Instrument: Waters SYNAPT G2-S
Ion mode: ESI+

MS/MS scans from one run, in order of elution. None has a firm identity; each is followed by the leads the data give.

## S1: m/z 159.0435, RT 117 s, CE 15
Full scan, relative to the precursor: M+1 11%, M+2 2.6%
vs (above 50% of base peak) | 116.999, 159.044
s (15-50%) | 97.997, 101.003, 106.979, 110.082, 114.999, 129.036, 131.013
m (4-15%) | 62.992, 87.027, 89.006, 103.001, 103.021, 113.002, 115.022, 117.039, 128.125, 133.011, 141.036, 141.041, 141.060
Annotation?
Mass differences fit C2H4 to 131.013, C2H6O to 113.002.

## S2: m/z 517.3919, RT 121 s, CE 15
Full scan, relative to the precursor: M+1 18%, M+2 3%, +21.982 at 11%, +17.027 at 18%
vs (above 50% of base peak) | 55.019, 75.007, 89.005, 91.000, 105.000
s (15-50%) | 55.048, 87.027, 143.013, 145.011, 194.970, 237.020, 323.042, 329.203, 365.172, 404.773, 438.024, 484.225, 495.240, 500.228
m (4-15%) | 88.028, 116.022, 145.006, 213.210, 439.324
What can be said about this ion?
Formula candidates: C29H57O5S+ 0.21.

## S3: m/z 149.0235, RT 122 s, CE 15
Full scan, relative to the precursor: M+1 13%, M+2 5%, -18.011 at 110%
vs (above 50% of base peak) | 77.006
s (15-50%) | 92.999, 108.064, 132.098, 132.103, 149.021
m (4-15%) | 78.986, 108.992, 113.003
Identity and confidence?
Mass differences fit 2 H2O to 113.003.

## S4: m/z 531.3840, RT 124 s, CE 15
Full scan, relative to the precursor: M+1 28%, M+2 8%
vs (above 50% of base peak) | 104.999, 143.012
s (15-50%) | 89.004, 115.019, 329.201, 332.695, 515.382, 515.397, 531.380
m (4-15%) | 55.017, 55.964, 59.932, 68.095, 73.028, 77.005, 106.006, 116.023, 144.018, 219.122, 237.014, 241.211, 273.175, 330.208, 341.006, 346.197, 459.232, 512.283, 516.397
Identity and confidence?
No confident match or formula.

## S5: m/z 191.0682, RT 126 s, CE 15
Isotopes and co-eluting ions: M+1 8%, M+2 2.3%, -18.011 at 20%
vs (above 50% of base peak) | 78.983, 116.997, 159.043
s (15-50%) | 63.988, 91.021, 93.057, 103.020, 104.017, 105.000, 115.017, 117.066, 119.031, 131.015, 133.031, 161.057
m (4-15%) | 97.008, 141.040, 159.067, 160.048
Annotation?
Mass differences fit CH2O to 161.057, CH4O to 159.043.

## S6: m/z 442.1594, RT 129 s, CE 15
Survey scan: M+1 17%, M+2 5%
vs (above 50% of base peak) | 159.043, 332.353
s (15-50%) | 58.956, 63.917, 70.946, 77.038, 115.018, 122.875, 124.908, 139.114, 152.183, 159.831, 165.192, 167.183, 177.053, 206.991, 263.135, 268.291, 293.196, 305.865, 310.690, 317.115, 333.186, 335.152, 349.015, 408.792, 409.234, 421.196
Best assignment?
Not annotated.

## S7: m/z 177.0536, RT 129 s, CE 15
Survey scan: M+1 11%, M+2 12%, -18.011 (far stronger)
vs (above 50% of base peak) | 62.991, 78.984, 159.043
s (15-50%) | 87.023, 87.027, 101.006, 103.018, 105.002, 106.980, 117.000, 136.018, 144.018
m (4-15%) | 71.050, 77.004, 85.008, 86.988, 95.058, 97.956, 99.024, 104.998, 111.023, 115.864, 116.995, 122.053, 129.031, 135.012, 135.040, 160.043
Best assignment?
Mass differences fit H2O to 159.043.

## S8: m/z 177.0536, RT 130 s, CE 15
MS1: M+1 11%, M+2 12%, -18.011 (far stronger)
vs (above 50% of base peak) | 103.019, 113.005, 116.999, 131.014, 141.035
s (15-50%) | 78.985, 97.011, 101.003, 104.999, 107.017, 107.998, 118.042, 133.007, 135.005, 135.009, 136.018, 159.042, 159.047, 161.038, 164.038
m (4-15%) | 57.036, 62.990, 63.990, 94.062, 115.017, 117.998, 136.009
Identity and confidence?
Mass differences fit H2O to 159.042, C3H6 to 135.005.
